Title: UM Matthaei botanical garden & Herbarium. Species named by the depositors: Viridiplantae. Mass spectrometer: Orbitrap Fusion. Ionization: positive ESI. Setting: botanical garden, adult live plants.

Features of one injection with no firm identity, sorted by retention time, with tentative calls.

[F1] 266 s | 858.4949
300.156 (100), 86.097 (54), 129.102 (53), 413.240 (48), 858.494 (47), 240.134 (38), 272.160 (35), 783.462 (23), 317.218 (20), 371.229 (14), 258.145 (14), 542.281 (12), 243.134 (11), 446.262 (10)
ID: Mass differences fit C2H5NO2 to 783.462. Fragments with one fitting formula: 129.102 C6H13N2O+, 86.097 C5H12N+. Commonly read as 86.097 (leucine or isoleucine immonium), though other structures fit. No confident formula. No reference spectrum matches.

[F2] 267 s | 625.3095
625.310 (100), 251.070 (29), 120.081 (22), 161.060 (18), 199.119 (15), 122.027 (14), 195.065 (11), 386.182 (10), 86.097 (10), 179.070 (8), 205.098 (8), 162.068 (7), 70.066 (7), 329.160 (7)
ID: Fragments with one fitting formula: 120.081 C8H10N+, 86.097 C5H12N+, 70.066 C4H8N+. Commonly read as 120.081 (phenylalanine immonium), 86.097 (leucine or isoleucine immonium), 70.066 (proline immonium), though other structures fit. No confident formula. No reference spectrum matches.

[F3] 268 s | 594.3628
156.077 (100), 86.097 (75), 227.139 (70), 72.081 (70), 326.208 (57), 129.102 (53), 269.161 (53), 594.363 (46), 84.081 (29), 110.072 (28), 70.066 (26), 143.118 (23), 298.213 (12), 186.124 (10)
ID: Fragments with one fitting formula: 156.077 C6H10N3O2+, 143.118 C7H15N2O+, 129.102 C6H13N2O+, 110.072 C5H8N3+, 86.097 C5H12N+, 84.081 C5H10N+, 72.081 C4H10N+, 70.066 C4H8N+. Commonly read as 110.072 (histidine immonium), 86.097 (leucine or isoleucine immonium), 84.081 (lysine or pipecolate immonium), though other structures fit. No confident formula. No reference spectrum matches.

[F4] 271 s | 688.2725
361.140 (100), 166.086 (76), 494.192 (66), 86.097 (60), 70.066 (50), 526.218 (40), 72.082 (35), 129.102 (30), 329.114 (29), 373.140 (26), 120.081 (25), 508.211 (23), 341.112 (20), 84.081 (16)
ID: Tentative composition C33H42N3O13+. Confidence 0.74.
Peaks: 70.066 C4H8N+; 72.082 C4H10N+; 84.081 C5H10N+; 86.097 C5H12N+; 120.081 C8H10N+; 129.102 C6H13N2O+; 166.086 C9H12NO2+; 329.114 C17H17N2O5+; 341.112 C18H17N2O5+; 361.140 C18H21N2O6+; 373.140 C19H21N2O6+; 494.192 C26H28N3O7+ (C7H14O6 lost); 526.218 C27H32N3O8+ (C6H10O5 lost)

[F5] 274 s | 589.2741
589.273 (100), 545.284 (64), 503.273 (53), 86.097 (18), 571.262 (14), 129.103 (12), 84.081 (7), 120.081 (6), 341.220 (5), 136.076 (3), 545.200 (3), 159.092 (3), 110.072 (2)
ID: Mass differences fit CO2 to 545.284, C3H2O3 to 503.273. Fragments with one fitting formula: 136.076 C8H10NO+, 129.103 C6H13N2O+, 120.081 C8H10N+, 86.097 C5H12N+, 84.081 C5H10N+. Commonly read as 86.097 (leucine or isoleucine immonium), though other structures fit. No confident formula. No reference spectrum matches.

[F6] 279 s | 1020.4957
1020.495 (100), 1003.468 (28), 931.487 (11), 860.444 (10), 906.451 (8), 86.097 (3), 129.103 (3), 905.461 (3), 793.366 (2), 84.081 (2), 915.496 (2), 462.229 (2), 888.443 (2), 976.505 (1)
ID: Mass differences fit NH3 to 1003.468. Fragments with one fitting formula: 129.103 C6H13N2O+, 86.097 C5H12N+, 84.081 C5H10N+. No confident formula. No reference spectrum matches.

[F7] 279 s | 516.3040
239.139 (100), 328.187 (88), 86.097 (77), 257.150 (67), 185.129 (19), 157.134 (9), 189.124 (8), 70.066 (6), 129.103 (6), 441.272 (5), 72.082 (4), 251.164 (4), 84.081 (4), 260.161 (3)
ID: Fragments with one fitting formula: 157.134 C8H17N2O+, 129.103 C6H13N2O+, 86.097 C5H12N+, 70.066 C4H8N+. Commonly read as 86.097 (leucine or isoleucine immonium), though other structures fit. No confident formula. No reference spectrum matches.

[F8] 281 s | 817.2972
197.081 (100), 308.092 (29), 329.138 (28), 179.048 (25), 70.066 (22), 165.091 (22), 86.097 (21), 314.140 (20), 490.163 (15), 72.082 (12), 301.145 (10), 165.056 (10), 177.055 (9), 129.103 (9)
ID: Fragments with one fitting formula: 129.103 C6H13N2O+, 86.097 C5H12N+, 70.066 C4H8N+. Commonly read as 86.097 (leucine or isoleucine immonium), 70.066 (proline immonium), though other structures fit. No confident formula. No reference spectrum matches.

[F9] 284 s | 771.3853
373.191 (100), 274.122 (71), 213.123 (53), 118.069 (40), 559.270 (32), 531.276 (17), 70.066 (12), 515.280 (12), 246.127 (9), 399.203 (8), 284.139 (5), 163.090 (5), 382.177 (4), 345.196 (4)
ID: C37H55N8O8S+; most likely C37H54N8O8S as [M+H]+. No structure assigned. Confidence 0.76.
Peaks: 70.066 C4H8N+; 118.069 C5H12NS+; 163.090 C6H15N2OS+
Candidates for C37H54N8O8S [M+H]+, with the chance of each: CNC(CCSC)C(=O)NC(CCC(N)=O)C(=O)NC(C(=O)NC(Cc1c[nH]c2ccccc12)C(=O)N1CCCC1C(=O)N1CCCC1C(=O)O)C(C)C (in silico) (0.11); other (0.89)

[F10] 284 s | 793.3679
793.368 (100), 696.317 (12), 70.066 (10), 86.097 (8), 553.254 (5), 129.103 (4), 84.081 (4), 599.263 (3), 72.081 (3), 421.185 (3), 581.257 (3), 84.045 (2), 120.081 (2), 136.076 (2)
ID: C37H54N8NaO8S+; most likely C37H54N8O8S as [M+Na]+. No structure assigned. This ion alone may not settle the call. Confidence 0.71.
Peaks: 70.066 C4H8N+; 72.081 C4H10N+; 84.045 C4H6NO+; 84.081 C5H10N+; 86.097 C5H12N+; 120.081 C8H10N+; 129.103 C6H13N2O+; 136.076 C8H10NO+; 793.368 precursor

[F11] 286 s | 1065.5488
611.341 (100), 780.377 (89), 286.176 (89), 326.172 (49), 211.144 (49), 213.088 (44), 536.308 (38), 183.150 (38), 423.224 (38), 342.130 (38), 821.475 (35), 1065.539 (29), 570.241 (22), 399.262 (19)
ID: No confident formula. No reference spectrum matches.

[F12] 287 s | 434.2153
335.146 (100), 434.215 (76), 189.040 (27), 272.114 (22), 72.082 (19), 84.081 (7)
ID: Fragments with one fitting formula: 84.081 C5H10N+, 72.082 C4H10N+. Formula candidates: C18H32N3O9+ 0.09. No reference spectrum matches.

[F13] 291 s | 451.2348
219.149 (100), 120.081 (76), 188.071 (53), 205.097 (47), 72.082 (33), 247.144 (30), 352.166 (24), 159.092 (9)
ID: Tentatively CC(C)C(N)C(=O)NC(Cc1ccccc1)C(=O)NC(Cc1c[nH]c2ccccc12)C(=O)O or a related isomer (C25H30N4O4, [M+H]+). Confidence 0.64.
Peaks: 72.082 C4H10N+; 120.081 C8H10N+; 159.092 C10H11N2+; 188.071 C11H10NO2+; 205.097 C11H13N2O2+; 219.149 C13H19N2O+; 247.144 C14H19N2O2+; 352.166 C20H22N3O3+ (C5H9NO lost)
Candidates for C25H30N4O4 [M+H]+, with the chance of each: CC(C)C(N)C(=O)NC(Cc1ccccc1)C(=O)NC(Cc1c[nH]c2ccccc12)C(=O)O (0.64); CC(C)C(NC(=O)C(N)Cc1ccccc1)C(=O)NC(Cc1c[nH]c2ccccc12)C(=O)O (0.13); other (0.23)

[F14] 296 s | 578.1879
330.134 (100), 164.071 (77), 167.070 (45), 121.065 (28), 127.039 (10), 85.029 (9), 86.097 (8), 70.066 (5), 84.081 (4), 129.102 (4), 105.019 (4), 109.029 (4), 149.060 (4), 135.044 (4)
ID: C27H32NO13+; most likely C27H31NO13 as [M+H]+. No structure assigned. Confidence 0.75.
Peaks: 70.066 C4H8N+; 84.081 C5H10N+; 85.029 C4H5O2+; 86.097 C5H12N+; 105.019 C3H5O4+; 109.029 C6H5O2+; 121.065 C8H9O+; 127.039 C6H7O3+; 149.060 C9H9O2+; 164.071 C9H10NO2+; 167.070 C9H11O3+; 330.134 C18H20NO5+

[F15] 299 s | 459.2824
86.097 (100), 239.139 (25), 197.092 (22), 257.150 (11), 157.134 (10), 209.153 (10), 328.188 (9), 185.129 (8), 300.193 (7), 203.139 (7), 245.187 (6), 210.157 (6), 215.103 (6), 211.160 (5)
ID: C21H39N4O7+; most likely C21H38N4O7 as [M+H]+. No structure assigned. Likely class: Carboxylic acids and derivatives. Confidence 0.83.
Peaks: 86.097 C5H12N+; 157.134 C8H17N2O+; 185.129 C9H17N2O2+; 197.092 C9H13N2O3+; 203.139 C9H19N2O3+; 209.153 C13H21O2+; 215.103 C9H15N2O4+; 239.139 C12H19N2O3+; 245.187 C12H25N2O3+; 257.150 C12H21N2O4+; 300.193 C14H26N3O4+ (C7H13NO3 lost); 328.188 C15H26N3O5+ (C6H13NO2 lost)

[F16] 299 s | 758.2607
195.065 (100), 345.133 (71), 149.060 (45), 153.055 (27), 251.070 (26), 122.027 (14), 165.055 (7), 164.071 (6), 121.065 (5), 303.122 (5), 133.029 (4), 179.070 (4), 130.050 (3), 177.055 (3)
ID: Tentative composition C36H44N3O13S+. Confidence 0.52.
Peaks: 121.065 C8H9O+; 122.027 C3H8NO2S+; 149.060 C9H9O2+; 153.055 C8H9O3+; 164.071 C9H10NO2+; 165.055 C9H9O3+; 195.065 C10H11O4+

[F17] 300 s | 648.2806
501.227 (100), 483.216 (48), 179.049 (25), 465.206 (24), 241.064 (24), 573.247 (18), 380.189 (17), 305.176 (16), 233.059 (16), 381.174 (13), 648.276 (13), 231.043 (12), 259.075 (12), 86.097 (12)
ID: Tentative composition C36H42NO10+. Confidence 0.59.
Peaks: 86.097 C5H12N+; 179.049 C13H7O+; 233.059 C16H9O2+; 259.075 C18H11O2+; 305.176 C18H25O4+; 381.174 C26H23NO2+•; 465.206 C31H29O4+ (C5H13NO6 lost); 483.216 C31H31O5+ (C5H11NO5 lost); 501.227 C31H33O6+ (C5H9NO4 lost); 573.247 C34H37O8+ (C2H5NO2 lost); 648.276 precursor

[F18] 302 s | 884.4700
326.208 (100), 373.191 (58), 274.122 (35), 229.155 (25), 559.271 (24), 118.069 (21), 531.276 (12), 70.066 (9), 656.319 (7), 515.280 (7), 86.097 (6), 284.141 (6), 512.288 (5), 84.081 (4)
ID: Fragments with one fitting formula: 86.097 C5H12N+, 70.066 C4H8N+. No confident formula. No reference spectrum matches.

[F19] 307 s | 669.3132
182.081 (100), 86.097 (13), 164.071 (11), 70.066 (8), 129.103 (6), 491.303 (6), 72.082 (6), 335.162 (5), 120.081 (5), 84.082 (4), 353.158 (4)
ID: Fragments with one fitting formula: 129.103 C6H13N2O+, 86.097 C5H12N+. No confident formula. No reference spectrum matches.

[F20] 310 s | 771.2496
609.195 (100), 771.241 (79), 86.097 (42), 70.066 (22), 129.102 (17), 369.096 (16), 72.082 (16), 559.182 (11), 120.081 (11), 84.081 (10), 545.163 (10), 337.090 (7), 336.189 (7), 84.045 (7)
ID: Fragments with one fitting formula: 120.081 C8H10N+, 86.097 C5H12N+, 84.081 C5H10N+, 84.045 C4H6NO+, 72.082 C4H10N+, 70.066 C4H8N+. Commonly read as 86.097 (leucine or isoleucine immonium), 70.066 (proline immonium), though other structures fit. No confident formula. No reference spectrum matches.

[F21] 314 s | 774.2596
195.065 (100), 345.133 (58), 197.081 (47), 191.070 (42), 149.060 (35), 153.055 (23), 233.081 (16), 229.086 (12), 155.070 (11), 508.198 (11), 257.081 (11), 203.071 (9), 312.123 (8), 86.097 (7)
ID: Tentative composition C37H44NO17+. Confidence 0.74.
Peaks: 149.060 C9H9O2+; 153.055 C8H9O3+; 155.070 C8H11O3+; 191.070 C11H11O3+; 195.065 C10H11O4+; 197.081 C10H13O4+; 203.071 C12H11O3+; 229.086 C14H13O3+; 233.081 C13H13O4+; 257.081 C15H13O4+; 312.123 C18H18NO4+; 345.133 C19H21O6+; 508.198 C28H30NO8+

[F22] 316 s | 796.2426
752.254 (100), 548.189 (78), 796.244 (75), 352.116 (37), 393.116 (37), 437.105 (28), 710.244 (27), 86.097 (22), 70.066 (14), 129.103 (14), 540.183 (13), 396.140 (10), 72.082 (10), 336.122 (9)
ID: Tentative composition C37H43NNaO17+. This ion alone may not settle the call. Confidence 0.72.
Peaks: 70.066 C4H8N+; 72.082 C4H10N+; 86.097 C5H12N+; 352.116 C18H19NNaO5+; 393.116 C17H22NaO9+; 396.140 C29H18NO+; 437.105 C18H22NaO11+; 548.189 C28H31NNaO9+; 710.244 C34H41NNaO14+ (C3H2O3 lost); 752.254 C36H43NNaO15+ (CO2 lost); 796.244 precursor

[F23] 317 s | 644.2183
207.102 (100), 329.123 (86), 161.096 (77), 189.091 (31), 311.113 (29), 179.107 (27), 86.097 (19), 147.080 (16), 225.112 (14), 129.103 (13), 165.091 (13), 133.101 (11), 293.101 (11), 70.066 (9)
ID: Tentative composition C28H38NO16+. Confidence 0.61.
Peaks: 70.066 C4H8N+; 86.097 C5H12N+; 133.101 C10H13+; 147.080 C10H11O+; 161.096 C11H13O+; 165.091 C10H13O2+; 179.107 C11H15O2+; 189.091 C12H13O2+; 207.102 C12H15O3+; 225.112 C12H17O4+; 311.113 C15H19O7+; 329.123 C15H21O8+

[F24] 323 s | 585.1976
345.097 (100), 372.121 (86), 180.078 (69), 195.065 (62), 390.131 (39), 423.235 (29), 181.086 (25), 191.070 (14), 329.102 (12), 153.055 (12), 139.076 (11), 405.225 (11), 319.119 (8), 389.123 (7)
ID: C30H33O12+; most likely C30H32O12 as [M+H]+. No structure assigned. Confidence 0.75.
Peaks: 139.076 C8H11O2+; 153.055 C8H9O3+; 180.078 C10H12O3+•; 181.086 C10H13O3+; 191.070 C11H11O3+; 195.065 C10H11O4+; 319.119 C17H19O6+; 329.102 C18H17O6+; 345.097 C18H17O7+; 372.121 C20H20O7+•; 389.123 C20H21O8+ (C10H12O4 lost); 390.131 C20H22O8+•

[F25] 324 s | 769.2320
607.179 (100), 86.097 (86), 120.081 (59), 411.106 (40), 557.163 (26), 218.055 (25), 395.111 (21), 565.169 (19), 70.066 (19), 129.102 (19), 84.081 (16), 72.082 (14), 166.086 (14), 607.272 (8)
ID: Mass differences fit C6H10O5 to 607.179. Fragments with one fitting formula: 129.102 C6H13N2O+, 120.081 C8H10N+, 86.097 C5H12N+, 84.081 C5H10N+, 72.082 C4H10N+. Commonly read as 120.081 (phenylalanine immonium), 86.097 (leucine or isoleucine immonium), 84.081 (lysine or pipecolate immonium), though other structures fit. No confident formula. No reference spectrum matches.

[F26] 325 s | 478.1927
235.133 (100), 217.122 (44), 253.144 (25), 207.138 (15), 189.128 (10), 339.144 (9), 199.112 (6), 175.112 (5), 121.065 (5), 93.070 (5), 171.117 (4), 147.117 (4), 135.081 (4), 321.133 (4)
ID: Tentative composition C20H32NO12+. Confidence 0.73.
Peaks: 93.070 C7H9+; 121.065 C8H9O+; 147.117 C11H15+; 171.117 C13H15+; 175.112 C12H15O+; 189.128 C13H17O+; 199.112 C14H15O+; 207.138 C13H19O2+; 217.122 C14H17O2+; 235.133 C14H19O3+; 253.144 C14H21O4+; 339.144 C17H23O7+ (C3H9NO5 lost)

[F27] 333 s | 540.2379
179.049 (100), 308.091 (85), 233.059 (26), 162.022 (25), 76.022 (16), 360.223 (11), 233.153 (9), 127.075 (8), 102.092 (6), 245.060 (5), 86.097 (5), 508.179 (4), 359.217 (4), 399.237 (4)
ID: C25H38N3O8S+; most likely C25H37N3O8S as [M+H]+. No structure assigned. Likely class: Carboxylic acids and derivatives. Confidence 0.89.
Peaks: 76.022 C2H6NS+; 86.097 C5H12N+; 102.092 C5H12NO+; 127.075 C7H11O2+; 162.022 C5H8NO3S+; 308.091 C10H18N3O6S+; 360.223 C21H32N2OS+•

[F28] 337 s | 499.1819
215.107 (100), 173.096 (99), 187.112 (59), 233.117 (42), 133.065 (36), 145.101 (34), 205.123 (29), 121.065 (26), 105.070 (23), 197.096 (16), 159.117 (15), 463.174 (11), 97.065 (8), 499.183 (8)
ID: Tentative composition C23H31O12+. Confidence 0.81.
Peaks: 97.065 C6H9O+; 105.070 C8H9+; 121.065 C8H9O+; 133.065 C9H9O+; 145.101 C11H13+; 159.117 C12H15+; 173.096 C12H13O+; 187.112 C13H15O+; 197.096 C14H13O+; 205.123 C13H17O2+; 215.107 C14H15O2+; 233.117 C14H17O3+; 499.183 precursor

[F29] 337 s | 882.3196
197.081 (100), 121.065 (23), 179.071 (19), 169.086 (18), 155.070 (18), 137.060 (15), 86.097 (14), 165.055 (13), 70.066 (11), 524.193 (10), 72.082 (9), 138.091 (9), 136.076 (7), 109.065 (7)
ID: Tentative composition C44H52NO18+. This ion alone may not settle the call. Confidence 0.73.
Peaks: 70.066 C4H8N+; 72.082 C4H10N+; 86.097 C5H12N+; 109.065 C7H9O+; 121.065 C8H9O+; 136.076 C8H10NO+; 137.060 C8H9O2+; 138.091 C8H12NO+; 155.070 C8H11O3+; 165.055 C9H9O3+; 169.086 C9H13O3+; 179.071 C10H11O3+; 197.081 C10H13O4+; 524.193 C28H30NO9+
